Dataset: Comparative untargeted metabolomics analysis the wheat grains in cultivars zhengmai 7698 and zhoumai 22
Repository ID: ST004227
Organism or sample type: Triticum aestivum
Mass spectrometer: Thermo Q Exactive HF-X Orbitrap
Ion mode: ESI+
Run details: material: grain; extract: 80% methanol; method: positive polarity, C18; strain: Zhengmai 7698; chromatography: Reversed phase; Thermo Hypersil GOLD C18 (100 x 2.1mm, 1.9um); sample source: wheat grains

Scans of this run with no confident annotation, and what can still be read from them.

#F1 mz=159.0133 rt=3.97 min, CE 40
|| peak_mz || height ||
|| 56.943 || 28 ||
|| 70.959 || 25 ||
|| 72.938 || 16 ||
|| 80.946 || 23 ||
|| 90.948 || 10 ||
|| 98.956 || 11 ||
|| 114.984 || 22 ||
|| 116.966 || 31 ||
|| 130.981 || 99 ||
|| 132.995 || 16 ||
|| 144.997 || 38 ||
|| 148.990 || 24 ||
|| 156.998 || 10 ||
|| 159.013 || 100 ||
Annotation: Reads as inorganic or metal-containing ion. The spectrum may be mixed.

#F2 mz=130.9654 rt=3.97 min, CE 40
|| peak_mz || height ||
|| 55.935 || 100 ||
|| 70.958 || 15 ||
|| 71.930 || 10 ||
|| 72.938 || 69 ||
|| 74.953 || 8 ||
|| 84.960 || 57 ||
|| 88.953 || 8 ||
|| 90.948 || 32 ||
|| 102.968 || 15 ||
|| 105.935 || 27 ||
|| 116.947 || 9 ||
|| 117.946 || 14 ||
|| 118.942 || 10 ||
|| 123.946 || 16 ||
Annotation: Reads as inorganic or metal-containing ion. The spectrum may be mixed.

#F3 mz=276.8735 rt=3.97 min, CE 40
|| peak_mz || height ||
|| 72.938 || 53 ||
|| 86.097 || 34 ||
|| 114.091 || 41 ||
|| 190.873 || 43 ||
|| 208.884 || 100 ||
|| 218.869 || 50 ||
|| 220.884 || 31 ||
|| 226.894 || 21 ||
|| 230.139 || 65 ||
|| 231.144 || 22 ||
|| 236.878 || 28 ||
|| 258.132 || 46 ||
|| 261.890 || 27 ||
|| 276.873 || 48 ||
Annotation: Reads as inorganic or metal-containing ion. The spectrum may be mixed.

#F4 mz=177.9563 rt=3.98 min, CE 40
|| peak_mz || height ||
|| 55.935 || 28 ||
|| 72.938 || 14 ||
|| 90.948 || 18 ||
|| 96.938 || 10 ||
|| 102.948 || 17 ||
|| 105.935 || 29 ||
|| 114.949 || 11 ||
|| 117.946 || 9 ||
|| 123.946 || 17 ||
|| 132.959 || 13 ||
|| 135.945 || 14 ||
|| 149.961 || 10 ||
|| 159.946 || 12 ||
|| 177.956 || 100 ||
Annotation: Reads as inorganic or metal-containing ion.

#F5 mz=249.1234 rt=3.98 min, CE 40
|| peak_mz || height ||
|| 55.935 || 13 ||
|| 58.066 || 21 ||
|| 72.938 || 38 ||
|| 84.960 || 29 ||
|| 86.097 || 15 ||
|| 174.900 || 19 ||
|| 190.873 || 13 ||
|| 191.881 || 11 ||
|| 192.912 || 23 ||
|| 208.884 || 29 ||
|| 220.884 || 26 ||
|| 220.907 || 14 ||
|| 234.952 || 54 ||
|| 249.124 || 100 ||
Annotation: Reads as inorganic or metal-containing ion. The spectrum may be mixed.

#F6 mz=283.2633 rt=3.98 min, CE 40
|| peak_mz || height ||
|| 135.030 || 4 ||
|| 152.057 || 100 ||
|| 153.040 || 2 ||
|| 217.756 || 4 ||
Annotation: Ion formula probably C18H35O2+. The call may need more than this one scan. Some main peaks are unassigned, so the spectrum may be mixed. The spectrum may be mixed.

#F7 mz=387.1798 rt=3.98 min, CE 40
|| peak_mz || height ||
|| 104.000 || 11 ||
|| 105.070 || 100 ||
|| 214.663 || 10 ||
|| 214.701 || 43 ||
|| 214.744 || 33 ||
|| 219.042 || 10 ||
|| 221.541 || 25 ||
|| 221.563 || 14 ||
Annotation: Tentatively Cc1ccc(C2OC3COC(c4ccc(C)cc4)OC3C(C(O)CO)O2)cc1 (C22H26O6, [M+H]+). Some main peaks are unassigned, so the spectrum may be mixed.

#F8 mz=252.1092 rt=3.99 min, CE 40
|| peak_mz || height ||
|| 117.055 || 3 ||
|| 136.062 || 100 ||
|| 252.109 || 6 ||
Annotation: Tentatively Deoxyadenosine, Nc1ncnc2c1ncn2C1CC(O)C(CO)O1 (C10H13N5O3, [M+H]+).
Assigned peaks: 136.062 C5H6N5+ (loss of C5H8O3); 252.109 precursor
Ranked candidates for C10H13N5O3 [M+H]+: Deoxyadenosine, Nc1ncnc2c1ncn2C1CC(O)C(CO)O1 56%; 5'-deoxyadenosine, CC1OC(n2cnc3c(N)ncnc32)C(O)C1O 5%; other 39%

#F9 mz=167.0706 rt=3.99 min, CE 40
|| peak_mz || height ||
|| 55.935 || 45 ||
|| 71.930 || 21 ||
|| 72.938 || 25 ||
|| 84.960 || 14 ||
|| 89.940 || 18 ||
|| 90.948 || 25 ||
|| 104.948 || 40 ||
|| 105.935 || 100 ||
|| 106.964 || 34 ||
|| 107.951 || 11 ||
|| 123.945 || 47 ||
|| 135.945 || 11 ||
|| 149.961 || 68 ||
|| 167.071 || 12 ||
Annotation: Ion formula probably C9H11O3+. May be an in-source fragment. Some main peaks are unassigned, so the spectrum may be mixed. The spectrum may be mixed.

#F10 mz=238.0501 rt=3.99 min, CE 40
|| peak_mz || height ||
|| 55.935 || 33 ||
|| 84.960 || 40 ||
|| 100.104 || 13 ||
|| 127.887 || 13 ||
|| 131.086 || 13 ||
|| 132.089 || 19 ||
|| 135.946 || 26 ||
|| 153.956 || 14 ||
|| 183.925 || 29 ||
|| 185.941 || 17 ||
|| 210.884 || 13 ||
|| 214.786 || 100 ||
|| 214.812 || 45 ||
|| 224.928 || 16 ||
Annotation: Reads as inorganic or metal-containing ion. The spectrum may be mixed.

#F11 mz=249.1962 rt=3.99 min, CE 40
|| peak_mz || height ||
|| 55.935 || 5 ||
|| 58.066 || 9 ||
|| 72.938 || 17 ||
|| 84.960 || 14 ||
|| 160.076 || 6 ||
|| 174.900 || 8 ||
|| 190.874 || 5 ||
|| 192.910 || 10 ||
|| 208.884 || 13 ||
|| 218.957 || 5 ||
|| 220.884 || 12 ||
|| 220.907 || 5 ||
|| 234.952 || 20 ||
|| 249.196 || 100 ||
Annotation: Reads as inorganic or metal-containing ion. The spectrum may be mixed.

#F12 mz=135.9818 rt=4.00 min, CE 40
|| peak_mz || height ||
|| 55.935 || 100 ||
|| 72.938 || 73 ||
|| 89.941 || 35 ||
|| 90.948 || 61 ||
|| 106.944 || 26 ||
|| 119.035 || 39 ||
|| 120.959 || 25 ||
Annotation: Reads as inorganic or metal-containing ion. The spectrum may be mixed.

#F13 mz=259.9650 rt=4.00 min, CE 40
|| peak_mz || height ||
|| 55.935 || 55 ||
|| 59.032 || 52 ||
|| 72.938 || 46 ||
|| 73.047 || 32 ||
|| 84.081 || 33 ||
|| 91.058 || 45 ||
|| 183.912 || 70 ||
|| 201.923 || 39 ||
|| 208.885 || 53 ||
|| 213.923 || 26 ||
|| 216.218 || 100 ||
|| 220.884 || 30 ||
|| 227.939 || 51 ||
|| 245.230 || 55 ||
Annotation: Reads as iron adduct ion (FeC4H12O7S+). The spectrum may be mixed.

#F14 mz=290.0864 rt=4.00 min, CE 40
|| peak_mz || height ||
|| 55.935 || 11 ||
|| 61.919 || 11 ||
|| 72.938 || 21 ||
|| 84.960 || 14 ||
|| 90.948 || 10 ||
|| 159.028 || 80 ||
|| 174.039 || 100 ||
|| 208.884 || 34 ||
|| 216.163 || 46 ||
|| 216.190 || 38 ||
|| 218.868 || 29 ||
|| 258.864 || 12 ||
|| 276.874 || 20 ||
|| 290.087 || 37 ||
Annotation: Likely formula C10H13N5O4 ([M+Na]+, ion C10H13N5NaO4+). Some main peaks are unassigned, so the spectrum may be mixed.

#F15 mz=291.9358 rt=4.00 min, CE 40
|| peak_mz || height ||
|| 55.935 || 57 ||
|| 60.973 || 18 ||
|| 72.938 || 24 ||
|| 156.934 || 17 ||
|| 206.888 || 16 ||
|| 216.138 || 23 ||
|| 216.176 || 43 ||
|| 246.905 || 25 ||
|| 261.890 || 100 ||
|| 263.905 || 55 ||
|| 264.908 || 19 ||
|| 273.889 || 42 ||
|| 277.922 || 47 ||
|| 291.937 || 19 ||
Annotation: Reads as inorganic or metal-containing ion. The spectrum may be mixed.

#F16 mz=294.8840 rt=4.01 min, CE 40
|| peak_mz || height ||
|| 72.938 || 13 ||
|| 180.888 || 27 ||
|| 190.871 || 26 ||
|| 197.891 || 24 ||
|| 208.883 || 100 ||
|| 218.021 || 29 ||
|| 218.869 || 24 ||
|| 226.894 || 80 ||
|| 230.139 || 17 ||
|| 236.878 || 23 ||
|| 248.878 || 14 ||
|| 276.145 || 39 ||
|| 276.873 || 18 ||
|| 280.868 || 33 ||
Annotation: Reads as inorganic or metal-containing ion. The spectrum may be mixed.

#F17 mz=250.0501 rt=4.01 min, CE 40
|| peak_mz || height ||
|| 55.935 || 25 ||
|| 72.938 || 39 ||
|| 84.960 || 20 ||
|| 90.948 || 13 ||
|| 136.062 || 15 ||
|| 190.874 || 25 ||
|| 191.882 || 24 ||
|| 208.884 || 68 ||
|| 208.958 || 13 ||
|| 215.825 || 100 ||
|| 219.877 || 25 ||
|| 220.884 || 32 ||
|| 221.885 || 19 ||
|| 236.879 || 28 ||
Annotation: Reads as inorganic or metal-containing ion. The spectrum may be mixed.

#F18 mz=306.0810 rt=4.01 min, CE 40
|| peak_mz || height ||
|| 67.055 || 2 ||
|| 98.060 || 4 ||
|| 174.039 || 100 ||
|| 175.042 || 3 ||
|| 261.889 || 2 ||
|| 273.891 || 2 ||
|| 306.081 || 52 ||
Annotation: [M+Na]+ of C10H13N5O5; probably Guanosine, Nc1nc2c(ncn2C2OC(CO)C(O)C2O)c(=O)[nH]1 or a near isomer. Likely class: Purine nucleosides.
Assigned peaks: 174.039 C5H5N5NaO+ (loss of C5H8O4); 306.081 precursor
Ranked candidates for C10H13N5O5 [M+Na]+: Guanosine, Nc1nc2c(ncn2C2OC(CO)C(O)C2O)c(=O)[nH]1 38%; other 62%

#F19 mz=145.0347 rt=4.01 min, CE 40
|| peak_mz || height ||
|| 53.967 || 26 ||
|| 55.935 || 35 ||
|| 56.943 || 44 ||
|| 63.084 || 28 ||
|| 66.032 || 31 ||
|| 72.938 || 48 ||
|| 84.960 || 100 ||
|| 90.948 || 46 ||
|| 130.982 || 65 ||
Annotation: Reads as inorganic or metal-containing ion. The spectrum may be mixed.

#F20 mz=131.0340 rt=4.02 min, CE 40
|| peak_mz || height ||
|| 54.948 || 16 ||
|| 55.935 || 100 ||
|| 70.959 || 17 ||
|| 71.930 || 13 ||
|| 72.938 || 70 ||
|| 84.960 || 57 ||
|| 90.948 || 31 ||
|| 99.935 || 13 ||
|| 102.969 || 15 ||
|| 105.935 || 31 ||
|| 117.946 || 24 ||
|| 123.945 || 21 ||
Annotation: Reads as inorganic or metal-containing ion. The spectrum may be mixed.

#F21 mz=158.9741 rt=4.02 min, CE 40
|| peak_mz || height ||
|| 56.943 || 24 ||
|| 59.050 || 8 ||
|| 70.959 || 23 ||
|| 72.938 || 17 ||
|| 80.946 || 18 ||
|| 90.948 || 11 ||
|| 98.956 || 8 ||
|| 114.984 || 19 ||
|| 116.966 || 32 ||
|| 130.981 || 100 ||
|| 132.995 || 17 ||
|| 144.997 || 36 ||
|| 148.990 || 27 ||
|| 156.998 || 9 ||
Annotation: Reads as inorganic or metal-containing ion.

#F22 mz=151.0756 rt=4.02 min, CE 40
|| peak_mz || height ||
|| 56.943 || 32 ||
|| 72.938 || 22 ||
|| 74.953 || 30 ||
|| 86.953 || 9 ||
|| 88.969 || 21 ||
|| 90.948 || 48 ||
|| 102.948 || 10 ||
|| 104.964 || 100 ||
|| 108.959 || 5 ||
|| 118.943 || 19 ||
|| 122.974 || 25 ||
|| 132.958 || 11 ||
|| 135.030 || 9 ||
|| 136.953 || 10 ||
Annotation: Reads as inorganic or metal-containing ion. The spectrum may be mixed.

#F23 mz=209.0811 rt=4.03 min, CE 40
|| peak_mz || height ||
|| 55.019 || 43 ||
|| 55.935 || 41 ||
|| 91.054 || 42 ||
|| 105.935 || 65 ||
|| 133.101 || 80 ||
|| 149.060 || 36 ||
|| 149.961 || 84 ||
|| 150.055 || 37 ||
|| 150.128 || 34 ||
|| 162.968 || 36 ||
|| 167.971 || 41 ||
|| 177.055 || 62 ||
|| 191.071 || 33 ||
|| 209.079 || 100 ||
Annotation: Mass differences fit H2O to 191.071, CH4O to 177.055, C2H4O2 to 149.060. Fragments with one fitting formula: 133.101 C10H13+, 91.054 C7H7+, 55.019 C3H3O+. Often a marker: 91.054 (benzyl or tropylium); isomers are possible. The spectrum may be mixed.

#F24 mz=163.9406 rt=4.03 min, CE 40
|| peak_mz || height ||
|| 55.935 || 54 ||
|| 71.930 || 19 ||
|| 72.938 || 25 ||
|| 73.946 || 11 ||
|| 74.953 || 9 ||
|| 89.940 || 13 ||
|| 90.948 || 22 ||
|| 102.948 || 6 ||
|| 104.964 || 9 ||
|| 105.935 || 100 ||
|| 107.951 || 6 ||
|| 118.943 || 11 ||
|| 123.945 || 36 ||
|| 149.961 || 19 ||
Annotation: Reads as inorganic or metal-containing ion. The spectrum may be mixed.

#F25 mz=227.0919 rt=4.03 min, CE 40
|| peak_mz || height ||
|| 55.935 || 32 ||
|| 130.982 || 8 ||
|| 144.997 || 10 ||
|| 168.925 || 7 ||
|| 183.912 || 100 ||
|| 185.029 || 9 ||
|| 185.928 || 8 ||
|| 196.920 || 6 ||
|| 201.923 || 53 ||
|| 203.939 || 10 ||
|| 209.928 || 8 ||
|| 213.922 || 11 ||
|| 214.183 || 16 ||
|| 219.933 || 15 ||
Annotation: Ion formula probably C11H15O5+. This ion alone may not settle the call. Some main peaks are unassigned, so the spectrum may be mixed. The spectrum may be mixed.

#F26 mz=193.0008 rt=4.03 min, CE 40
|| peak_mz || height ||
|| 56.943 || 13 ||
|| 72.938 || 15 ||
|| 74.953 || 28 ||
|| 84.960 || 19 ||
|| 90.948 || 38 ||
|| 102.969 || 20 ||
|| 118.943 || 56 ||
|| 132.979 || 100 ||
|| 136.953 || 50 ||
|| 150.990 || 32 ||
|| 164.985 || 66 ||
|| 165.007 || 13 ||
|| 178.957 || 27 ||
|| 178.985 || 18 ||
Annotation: Reads as inorganic or metal-containing ion. The spectrum may be mixed.

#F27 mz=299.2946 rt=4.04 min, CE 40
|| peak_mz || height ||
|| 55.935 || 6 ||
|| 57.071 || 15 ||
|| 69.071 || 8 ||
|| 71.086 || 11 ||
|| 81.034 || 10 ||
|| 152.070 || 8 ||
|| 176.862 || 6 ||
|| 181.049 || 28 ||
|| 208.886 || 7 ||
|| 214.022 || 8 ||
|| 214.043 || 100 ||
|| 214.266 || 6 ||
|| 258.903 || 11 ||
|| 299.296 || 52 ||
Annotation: Ion formula probably C19H39O2+. Some main peaks are unassigned, so the spectrum may be mixed.

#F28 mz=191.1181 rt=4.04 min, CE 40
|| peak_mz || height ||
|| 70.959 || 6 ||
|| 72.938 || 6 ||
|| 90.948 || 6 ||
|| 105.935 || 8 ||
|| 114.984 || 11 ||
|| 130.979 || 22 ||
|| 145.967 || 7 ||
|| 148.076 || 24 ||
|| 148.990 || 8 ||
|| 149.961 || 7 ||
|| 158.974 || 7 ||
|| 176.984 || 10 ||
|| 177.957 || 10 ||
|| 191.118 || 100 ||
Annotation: Reads as inorganic or metal-containing ion. The spectrum may be mixed.

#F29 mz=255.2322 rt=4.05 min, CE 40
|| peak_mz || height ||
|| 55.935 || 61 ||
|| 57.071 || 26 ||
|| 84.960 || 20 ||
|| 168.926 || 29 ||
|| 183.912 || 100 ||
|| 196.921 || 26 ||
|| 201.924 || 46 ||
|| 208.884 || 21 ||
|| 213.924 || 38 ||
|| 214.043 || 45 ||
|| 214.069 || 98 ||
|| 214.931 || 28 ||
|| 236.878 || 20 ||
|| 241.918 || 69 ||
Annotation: Ion formula probably C16H31O2+. The call may need more than this one scan. Some main peaks are unassigned, so the spectrum may be mixed. The spectrum may be mixed.
